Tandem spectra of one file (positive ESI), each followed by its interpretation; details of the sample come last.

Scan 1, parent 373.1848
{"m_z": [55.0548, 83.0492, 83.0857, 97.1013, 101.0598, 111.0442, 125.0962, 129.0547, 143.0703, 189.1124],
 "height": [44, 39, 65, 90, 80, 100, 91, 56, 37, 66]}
Tentative composition C18H29O8+. Another ion of the same compound would help confirm this. (p = 0.64). Observed at 3.9 min.
Peak assignments: 189.1124 C9H17O4+; 143.0703 C7H11O3+; 129.0547 C6H9O3+; 111.0442 C6H7O2+; 101.0598 C5H9O2+; 97.1013 C7H13+; 83.0857 C6H11+; 83.0492 C5H7O+; 55.0548 C4H7+

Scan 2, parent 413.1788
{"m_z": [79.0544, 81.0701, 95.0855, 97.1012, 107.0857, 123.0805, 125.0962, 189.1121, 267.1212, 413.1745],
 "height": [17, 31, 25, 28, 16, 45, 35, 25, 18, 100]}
Candidate ion formulas, none certain: C18H30NaO9+, score 0.13. Mass differences fit C6H10O4 to 267.1212. Small ions: 123.0805 C8H11O+, 107.0857 C8H11+, 97.1012 C7H13+, 95.0855 C7H11+, 81.0701 C6H9+, 79.0544 C6H7+. Observed at 3.9 min.

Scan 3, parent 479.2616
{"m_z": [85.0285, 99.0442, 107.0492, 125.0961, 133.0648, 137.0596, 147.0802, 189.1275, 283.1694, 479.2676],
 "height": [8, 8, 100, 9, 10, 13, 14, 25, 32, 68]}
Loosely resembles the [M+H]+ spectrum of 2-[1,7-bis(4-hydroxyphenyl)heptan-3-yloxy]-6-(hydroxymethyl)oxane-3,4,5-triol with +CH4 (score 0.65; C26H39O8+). Candidate ion formulas, none certain: C30H39O3S+, score 0.28. Small ions: 107.0492 C7H7O+, 99.0442 C5H7O2+, 85.0285 C4H5O2+. Observed at 3.9 min.

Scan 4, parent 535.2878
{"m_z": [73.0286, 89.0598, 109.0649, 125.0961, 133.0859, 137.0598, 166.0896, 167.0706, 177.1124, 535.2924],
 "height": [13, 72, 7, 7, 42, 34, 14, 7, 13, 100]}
Candidate ion formulas, none certain: C27H44NaO9+, score 0.24; C29H43O9+, score 0.13. Small ions: 167.0706 C9H11O3+, 133.0859 C6H13O3+, 109.0649 C7H9O+, 89.0598 C4H9O2+, 73.0286 C3H5O2+. Observed at 3.9 min.

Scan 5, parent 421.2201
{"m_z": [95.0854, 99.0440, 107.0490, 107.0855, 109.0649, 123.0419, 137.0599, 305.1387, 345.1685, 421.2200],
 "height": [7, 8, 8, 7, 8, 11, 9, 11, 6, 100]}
Small ions: 109.0649 C7H9O+, 107.0855 C8H11+, 107.0490 C7H7O+, 99.0440 C5H7O2+, 95.0854 C7H11+. Observed at 3.9 min.

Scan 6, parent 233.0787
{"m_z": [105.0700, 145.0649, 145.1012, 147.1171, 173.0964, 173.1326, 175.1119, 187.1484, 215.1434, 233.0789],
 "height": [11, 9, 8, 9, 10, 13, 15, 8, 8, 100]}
Likely formula C11H14O4 ([M+Na]+, ion C11H14NaO4+). This scan alone may not settle the call. (p = 0.70). Observed at 3.9 min.
Peak assignments: 233.0789 precursor; 145.0649 C10H9O+ (CH5NaO3 lost); 105.0700 C8H9+

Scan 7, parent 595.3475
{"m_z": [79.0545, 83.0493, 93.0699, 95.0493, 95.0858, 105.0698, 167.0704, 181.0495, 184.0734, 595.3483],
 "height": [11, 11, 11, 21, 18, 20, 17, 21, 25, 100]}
Candidate ion formulas, none certain: C32H51O10+, score 0.67. Under C32H51O10+: fragment formulas: 181.0495 C9H9O4+, 167.0704 C9H11O3+, 105.0698 C8H9+, 95.0858 C7H11+, 95.0493 C6H7O+, 93.0699 C7H9+, 83.0493 C5H7O+, 79.0545 C6H7+. Observed at 3.9 min.

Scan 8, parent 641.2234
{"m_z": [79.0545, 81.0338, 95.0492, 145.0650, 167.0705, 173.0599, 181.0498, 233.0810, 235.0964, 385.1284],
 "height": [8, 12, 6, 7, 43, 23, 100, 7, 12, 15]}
Tentative composition C33H37O13+. (p = 0.78). Observed at 3.9 min.
Peak assignments: 385.1284 C21H21O7+; 235.0964 C13H15O4+; 233.0810 C13H13O4+; 181.0498 C9H9O4+; 173.0599 C11H9O2+; 167.0705 C9H11O3+; 145.0650 C10H9O+; 95.0492 C6H7O+; 81.0338 C5H5O+; 79.0545 C6H7+

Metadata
Mass spectrometer: Q Exactive
Run type: blank
Method: C18 RP-UHPLC Q Exactive positive
Title: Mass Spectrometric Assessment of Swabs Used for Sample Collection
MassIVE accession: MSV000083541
